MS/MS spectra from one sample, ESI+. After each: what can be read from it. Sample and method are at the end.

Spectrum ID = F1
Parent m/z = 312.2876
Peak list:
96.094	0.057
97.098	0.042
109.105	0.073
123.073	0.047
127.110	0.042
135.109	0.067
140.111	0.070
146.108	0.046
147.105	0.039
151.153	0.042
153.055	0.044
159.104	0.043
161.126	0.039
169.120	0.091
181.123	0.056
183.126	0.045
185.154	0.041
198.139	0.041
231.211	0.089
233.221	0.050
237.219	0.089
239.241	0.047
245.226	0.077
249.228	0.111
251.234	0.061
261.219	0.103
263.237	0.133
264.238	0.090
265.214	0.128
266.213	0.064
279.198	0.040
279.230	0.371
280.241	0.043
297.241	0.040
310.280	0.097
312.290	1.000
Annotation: Tentative composition C19H38NO2+. This scan alone may not settle the call. Eluted at 7.3 min.

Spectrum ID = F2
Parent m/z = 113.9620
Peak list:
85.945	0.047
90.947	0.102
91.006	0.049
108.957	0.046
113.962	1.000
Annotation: Likely inorganic or metal-containing ion. This scan alone may not settle the call. Eluted at 10.0 min.

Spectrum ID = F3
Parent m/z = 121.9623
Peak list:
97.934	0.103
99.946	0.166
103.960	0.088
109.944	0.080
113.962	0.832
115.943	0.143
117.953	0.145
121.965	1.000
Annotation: Likely inorganic or metal-containing ion. Eluted at 10.0 min.

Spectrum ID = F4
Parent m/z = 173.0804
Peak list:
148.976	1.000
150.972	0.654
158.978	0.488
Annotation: Tentative composition C8H13O4+. Eluted at 9.9 min.

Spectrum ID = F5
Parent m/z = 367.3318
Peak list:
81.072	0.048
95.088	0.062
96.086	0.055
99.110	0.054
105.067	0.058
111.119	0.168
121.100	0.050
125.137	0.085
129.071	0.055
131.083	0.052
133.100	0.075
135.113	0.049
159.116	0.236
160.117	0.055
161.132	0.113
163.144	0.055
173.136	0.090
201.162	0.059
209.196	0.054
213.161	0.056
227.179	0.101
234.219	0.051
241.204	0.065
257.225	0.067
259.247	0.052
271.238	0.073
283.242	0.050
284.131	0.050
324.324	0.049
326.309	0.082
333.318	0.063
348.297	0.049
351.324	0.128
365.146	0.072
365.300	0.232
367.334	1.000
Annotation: Composition C27H43+; not identified further. This scan alone may not settle the call. Eluted at 8.0 min.

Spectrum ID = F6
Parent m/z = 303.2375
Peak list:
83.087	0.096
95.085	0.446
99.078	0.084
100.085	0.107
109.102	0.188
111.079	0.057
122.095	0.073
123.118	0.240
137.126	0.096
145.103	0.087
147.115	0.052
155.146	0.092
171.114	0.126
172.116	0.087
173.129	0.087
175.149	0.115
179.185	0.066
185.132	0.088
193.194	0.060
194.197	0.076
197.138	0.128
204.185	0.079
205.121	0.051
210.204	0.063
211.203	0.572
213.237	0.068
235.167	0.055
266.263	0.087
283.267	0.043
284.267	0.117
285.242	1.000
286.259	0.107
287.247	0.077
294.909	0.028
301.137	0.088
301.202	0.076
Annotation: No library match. Formula: undetermined. Eluted at 6.4 min.

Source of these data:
Species: Homo sapiens
MS platform: maXis
Preparation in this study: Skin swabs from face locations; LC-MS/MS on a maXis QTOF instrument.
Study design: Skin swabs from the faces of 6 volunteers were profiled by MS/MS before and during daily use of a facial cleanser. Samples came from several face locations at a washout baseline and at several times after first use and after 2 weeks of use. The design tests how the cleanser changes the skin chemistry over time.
Treatment: Colgate facial cleanser
Material: facial skin swab
Time: day 14, 84 hours after use
Study: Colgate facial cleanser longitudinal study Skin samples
Tags: Facial cleanser, skin, temporal
